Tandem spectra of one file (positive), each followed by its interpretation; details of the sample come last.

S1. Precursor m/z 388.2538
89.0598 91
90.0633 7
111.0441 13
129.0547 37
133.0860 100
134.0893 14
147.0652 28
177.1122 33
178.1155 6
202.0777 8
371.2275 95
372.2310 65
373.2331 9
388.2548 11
[M+NH4]+ of C16H34O9, probably Octaethylene glycol, OCCOCCOCCOCCOCCOCCOCCOCCO. Likely class: Organooxygen compounds. RT 707 s. Collision energy 25.
Peak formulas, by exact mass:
  388.2548 = C16H38NO9+ (precursor)
  371.2275 = C16H35O9+ (loss of NH3)
  177.1122 = C8H17O4+ (piece *CCOCCOCCOCCO)
  147.0652 = C6H11O4+
  133.0860 = C6H13O3+ (piece *CCOCCOCCO)
  129.0547 = C6H9O3+
  111.0441 = C6H7O2+
  89.0598 = C4H9O2+ (piece *CCOCCO)
Possible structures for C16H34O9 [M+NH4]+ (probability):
  Octaethylene glycol, OCCOCCOCCOCCOCCOCCOCCOCCO 87%
  something else 13%

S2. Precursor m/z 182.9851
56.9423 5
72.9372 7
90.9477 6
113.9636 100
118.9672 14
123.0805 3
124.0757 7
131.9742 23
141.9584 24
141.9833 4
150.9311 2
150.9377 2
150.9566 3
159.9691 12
Likely inorganic or metal-containing ion. RT 685 s. Collision energy 25.

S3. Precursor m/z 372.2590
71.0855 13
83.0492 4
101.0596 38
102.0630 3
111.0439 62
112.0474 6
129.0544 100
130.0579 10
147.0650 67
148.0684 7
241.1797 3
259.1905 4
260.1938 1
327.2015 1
Small ions: 147.0650 C6H11O4+, 129.0544 C6H9O3+, 111.0439 C6H7O2+, 101.0596 C5H9O2+, 71.0855 C5H11+. Formula: undetermined. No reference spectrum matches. The spectrum may be mixed. RT 684 s. Collision energy 25.

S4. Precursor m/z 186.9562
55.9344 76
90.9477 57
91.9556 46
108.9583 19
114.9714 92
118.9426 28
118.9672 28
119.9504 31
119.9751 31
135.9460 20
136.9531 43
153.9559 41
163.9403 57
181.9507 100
Likely inorganic or metal-containing ion. RT 733 s. Collision energy 25.

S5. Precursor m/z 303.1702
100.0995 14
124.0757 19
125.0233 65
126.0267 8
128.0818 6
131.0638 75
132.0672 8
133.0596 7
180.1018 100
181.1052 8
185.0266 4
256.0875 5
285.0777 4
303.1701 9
Best ion formula, uncertain: C17H23N2O3+. RT 714 s. Collision energy 25.
Peak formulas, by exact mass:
  303.1701 = C17H23N2O3+ (precursor)
  180.1018 = C10H14NO2+
  125.0233 = C6H5O3+
  124.0757 = C7H10NO+

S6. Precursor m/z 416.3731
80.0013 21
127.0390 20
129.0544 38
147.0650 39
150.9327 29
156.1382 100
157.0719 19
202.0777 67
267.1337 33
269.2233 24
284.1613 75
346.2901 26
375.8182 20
Best ion formula, uncertain: C24H50NO4+. RT 693 s. Collision energy 25.

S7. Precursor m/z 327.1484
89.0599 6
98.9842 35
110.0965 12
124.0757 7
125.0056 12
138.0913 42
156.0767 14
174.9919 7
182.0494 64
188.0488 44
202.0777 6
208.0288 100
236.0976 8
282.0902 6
The ion is C14H23N4O3S+. A better scan would help confirm this. The spectrum may be mixed. RT 716 s. Collision energy 25.

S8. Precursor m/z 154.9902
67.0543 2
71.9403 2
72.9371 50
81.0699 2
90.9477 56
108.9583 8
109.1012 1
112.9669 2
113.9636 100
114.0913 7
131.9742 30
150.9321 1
Likely inorganic or metal-containing ion. RT 732 s. Collision energy 25.

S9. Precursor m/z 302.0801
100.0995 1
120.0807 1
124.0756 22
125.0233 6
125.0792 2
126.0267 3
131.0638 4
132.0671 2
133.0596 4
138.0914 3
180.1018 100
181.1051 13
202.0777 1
[M+H]+ of C11H15N3O5S, probably CNC(=C[N+](=O)[O-])NCCSCc1ccc(C(=O)O)o1. Likely class: Furans. A better scan would help confirm this. RT 715 s. Collision energy 25.
Peak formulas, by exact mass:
  180.1018 = C10H14NO2+
  131.0638 = C5H11N2S+
  125.0233 = C6H5O3+ (piece *Cc1ccc(C(=O)O)o1)
  124.0756 = C7H10NO+
Possible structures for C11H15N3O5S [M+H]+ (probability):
  CNC(=C[N+](=O)[O-])NCCSCc1ccc(C(=O)O)o1 72%
  something else 28%

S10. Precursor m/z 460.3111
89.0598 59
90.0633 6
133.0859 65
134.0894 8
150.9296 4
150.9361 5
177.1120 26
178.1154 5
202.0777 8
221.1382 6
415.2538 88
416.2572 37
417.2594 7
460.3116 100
[M+NH4]+ of C20H42O10; best candidate, uncertain: PEG-10EO, CCOCCOCCOCCOCCOCCOCCOCCOCCOCCO. Likely class: Organooxygen compounds. RT 719 s. Collision energy 25.
Peak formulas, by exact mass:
  460.3116 = C20H46NO10+ (precursor)
  415.2538 = C18H39O10+ (loss of C2H7N)
  221.1382 = C10H21O5+
  177.1120 = C8H17O4+
  133.0859 = C6H13O3+
  89.0598 = C4H9O2+
Possible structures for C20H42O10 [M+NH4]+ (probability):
  PEG-10EO, CCOCCOCCOCCOCCOCCOCCOCCOCCOCCO 52%
  something else 48%

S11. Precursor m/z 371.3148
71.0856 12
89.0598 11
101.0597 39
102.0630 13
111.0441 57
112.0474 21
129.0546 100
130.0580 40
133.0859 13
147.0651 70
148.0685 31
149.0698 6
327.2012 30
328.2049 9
[M+H]+ of C22H42O4; best candidate, uncertain: Di(2-ethylhexyl) adipate, CCCCC(CC)COC(=O)CCCCC(=O)OCC(CC)CCCC. Likely class: Fatty Acyls. RT 691 s. Collision energy 25.
Peak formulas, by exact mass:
  147.0651 = C6H11O4+
  129.0546 = C6H9O3+
  111.0441 = C6H7O2+
  101.0597 = C5H9O2+
  71.0856 = C5H11+
Possible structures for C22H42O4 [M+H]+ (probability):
  Di(2-ethylhexyl) adipate, CCCCC(CC)COC(=O)CCCCC(=O)OCC(CC)CCCC 68%
  something else 32%

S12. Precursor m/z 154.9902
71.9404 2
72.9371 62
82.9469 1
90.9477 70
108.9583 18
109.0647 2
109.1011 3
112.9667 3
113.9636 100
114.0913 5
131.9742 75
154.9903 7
Likely inorganic or metal-containing ion. RT 683 s. Collision energy 25.

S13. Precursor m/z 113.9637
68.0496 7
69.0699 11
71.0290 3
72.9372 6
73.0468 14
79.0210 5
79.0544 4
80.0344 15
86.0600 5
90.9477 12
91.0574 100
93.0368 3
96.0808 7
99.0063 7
Formula: undetermined. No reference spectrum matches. RT 720 s. Collision energy 25.

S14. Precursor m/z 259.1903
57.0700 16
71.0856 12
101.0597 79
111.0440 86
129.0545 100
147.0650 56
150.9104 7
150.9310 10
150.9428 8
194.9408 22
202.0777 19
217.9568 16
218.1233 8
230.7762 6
Likely Mono(2-ethylhexyl) adipate, CCCCC(CC)COC(=O)CCCCC(=O)O or a close isomer (C14H26O4, [M+H]+). Likely class: Fatty Acyls. RT 692 s. Collision energy 25.
Peak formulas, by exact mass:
  147.0650 = C6H11O4+
  129.0545 = C6H9O3+
  111.0440 = C6H7O2+
  101.0597 = C5H9O2+
  71.0856 = C5H11+
  57.0700 = C4H9+
Possible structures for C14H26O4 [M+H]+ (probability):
  Mono(2-ethylhexyl) adipate, CCCCC(CC)COC(=O)CCCCC(=O)O 20%
  Diisobutyl adipate, CC(C)COC(=O)CCCCC(=O)OCC(C)C 4%
  something else 76%

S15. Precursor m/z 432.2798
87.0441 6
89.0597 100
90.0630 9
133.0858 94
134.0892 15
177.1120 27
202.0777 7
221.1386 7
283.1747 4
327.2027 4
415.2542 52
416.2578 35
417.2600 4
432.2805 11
[M+NH4]+ of C18H38O10, probably Nonaethylene glycol, OCCOCCOCCOCCOCCOCCOCCOCCOCCO. Likely class: Organooxygen compounds. RT 721 s. Collision energy 25.
Peak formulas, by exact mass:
  432.2805 = C18H42NO10+ (precursor)
  415.2542 = C18H39O10+ (loss of NH3)
  221.1386 = C10H21O5+ (piece *CCOCCOCCOCCOCCO)
  177.1120 = C8H17O4+ (piece *CCOCCOCCOCCO)
  133.0858 = C6H13O3+ (piece *CCOCCOCCO)
  89.0597 = C4H9O2+ (piece *CCOCCO)
  87.0441 = C4H7O2+
Possible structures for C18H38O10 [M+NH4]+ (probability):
  Nonaethylene glycol, OCCOCCOCCOCCOCCOCCOCCOCCOCCO 85%
  something else 15%

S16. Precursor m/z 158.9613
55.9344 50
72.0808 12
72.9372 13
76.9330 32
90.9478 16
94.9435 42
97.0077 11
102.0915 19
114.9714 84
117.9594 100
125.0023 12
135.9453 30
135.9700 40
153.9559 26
Likely inorganic or metal-containing ion. RT 720 s. Collision energy 25.

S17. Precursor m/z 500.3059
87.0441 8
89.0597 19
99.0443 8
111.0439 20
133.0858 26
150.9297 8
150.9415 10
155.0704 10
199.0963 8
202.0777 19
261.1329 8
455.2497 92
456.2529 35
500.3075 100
Best ion formula, uncertain: C22H46NO11+. RT 714 s. Collision energy 25.
Peak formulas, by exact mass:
  500.3075 = C22H46NO11+ (precursor)
  455.2497 = C20H39O11+ (loss of C2H7N)
  261.1329 = C12H21O6+
  199.0963 = C10H15O4+
  155.0704 = C8H11O3+
  133.0858 = C6H13O3+
  111.0439 = C6H7O2+
  99.0443 = C5H7O2+
  89.0597 = C4H9O2+
  87.0441 = C4H7O2+
Possible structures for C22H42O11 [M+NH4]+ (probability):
  CCOCCOCCOCCOC1COC2C(OCCOCCOCCOCCO)COC12 (in silico) 12%
  something else 88%

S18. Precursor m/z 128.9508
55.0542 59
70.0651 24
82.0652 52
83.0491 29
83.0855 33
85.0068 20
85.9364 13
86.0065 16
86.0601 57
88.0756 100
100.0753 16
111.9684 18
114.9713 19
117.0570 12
Formula: undetermined. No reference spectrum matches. RT 733 s. Collision energy 25.

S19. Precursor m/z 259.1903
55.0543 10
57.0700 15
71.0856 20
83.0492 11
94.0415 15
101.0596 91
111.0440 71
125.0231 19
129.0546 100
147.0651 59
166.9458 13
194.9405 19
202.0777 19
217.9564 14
Likely Mono(2-ethylhexyl) adipate, CCCCC(CC)COC(=O)CCCCC(=O)O or a close isomer (C14H26O4, [M+H]+). Likely class: Fatty Acyls. RT 734 s. Collision energy 25.
Peak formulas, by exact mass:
  147.0651 = C6H11O4+
  129.0546 = C6H9O3+
  111.0440 = C6H7O2+
  101.0596 = C5H9O2+
  94.0415 = C6H6O+•
  83.0492 = C5H7O+
  71.0856 = C5H11+
  57.0700 = C4H9+
  55.0543 = C4H7+
Possible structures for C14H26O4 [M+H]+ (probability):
  Mono(2-ethylhexyl) adipate, CCCCC(CC)COC(=O)CCCCC(=O)O 20%
  Diisobutyl adipate, CC(C)COC(=O)CCCCC(=O)OCC(C)C 4%
  something else 76%

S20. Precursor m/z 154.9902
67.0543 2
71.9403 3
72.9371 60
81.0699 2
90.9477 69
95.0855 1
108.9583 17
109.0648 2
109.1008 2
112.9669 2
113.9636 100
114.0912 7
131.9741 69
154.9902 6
Likely inorganic or metal-containing ion. RT 693 s. Collision energy 25.

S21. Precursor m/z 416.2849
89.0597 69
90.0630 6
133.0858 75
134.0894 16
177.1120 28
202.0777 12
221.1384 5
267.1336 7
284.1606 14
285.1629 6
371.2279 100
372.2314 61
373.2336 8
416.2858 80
Ion C18H42NO9+, likely [M+NH4]+ of C18H38O9; structure open. Likely class: Organooxygen compounds. RT 706 s. Collision energy 25.
Peak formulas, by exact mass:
  416.2858 = C18H42NO9+ (precursor)
  371.2279 = C16H35O9+ (loss of C2H7N)
  284.1606 = C15H24O5+•
  221.1384 = C10H21O5+
  177.1120 = C8H17O4+
  133.0858 = C6H13O3+
  89.0597 = C4H9O2+
Possible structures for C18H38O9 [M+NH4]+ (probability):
  3,6,9,12,15,18,21,24-octaoxahexacosan-1-ol, CCOCCOCCOCCOCCOCCOCCOCCOCCO 41%
  something else 59%

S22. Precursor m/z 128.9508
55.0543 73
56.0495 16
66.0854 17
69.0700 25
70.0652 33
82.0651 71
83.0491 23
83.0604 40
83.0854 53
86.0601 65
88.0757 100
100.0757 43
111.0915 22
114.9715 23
Formula: undetermined. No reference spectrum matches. RT 682 s. Collision energy 25.

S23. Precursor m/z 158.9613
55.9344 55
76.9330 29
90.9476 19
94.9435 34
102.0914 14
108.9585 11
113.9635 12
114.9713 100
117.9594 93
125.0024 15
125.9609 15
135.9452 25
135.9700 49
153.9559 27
Likely inorganic or metal-containing ion. RT 691 s. Collision energy 25.

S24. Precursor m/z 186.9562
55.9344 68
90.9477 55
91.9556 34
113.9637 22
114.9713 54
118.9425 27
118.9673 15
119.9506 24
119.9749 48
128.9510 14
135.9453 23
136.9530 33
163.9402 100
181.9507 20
Likely inorganic or metal-containing ion. RT 692 s. Collision energy 25.

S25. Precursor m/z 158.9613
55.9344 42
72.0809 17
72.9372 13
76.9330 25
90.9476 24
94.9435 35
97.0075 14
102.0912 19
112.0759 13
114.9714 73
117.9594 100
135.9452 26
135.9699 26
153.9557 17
Likely inorganic or metal-containing ion. RT 742 s. Collision energy 25.

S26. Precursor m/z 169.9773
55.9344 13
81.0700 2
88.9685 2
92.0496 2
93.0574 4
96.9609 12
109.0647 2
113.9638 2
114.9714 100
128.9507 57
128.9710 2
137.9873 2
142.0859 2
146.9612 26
Likely inorganic or metal-containing ion. RT 684 s. Collision energy 25.

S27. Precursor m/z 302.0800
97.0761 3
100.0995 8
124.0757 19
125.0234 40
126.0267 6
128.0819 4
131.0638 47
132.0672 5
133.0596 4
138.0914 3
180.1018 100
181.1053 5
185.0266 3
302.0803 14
[M+H]+ of C11H15N3O5S, probably CNC(=C[N+](=O)[O-])NCCSCc1ccc(C(=O)O)o1. Likely class: Furans. A better scan would help confirm this. RT 715 s. Collision energy 25.
Peak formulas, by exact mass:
  302.0803 = C11H16N3O5S+ (precursor)
  180.1018 = C10H14NO2+
  131.0638 = C5H11N2S+
  125.0234 = C6H5O3+ (piece *Cc1ccc(C(=O)O)o1)
  124.0757 = C7H10NO+
Possible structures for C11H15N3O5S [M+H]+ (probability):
  CNC(=C[N+](=O)[O-])NCCSCc1ccc(C(=O)O)o1 72%
  something else 28%

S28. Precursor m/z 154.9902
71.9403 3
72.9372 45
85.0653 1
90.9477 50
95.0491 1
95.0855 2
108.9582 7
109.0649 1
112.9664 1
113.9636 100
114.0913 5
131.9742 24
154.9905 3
Likely inorganic or metal-containing ion. RT 742 s. Collision energy 25.

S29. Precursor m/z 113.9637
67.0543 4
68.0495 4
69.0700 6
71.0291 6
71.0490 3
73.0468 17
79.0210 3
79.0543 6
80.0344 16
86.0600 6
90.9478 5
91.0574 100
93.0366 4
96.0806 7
Formula: undetermined. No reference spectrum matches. RT 742 s. Collision energy 25.

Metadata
Species: Homo sapiens
Acquired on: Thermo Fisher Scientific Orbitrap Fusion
This injection: clinical group: maternal vitamin D sufficient (25-D >45 ng/mL); material: infant stool; extract: methanol; sample source: Infant Stool MS Ionization; chromatography: Reversed phase; Phenomenex Luna C18 (100 mm x 1 mm, 3-micron, 100 angstrom Pore); vitamin d status: High
Data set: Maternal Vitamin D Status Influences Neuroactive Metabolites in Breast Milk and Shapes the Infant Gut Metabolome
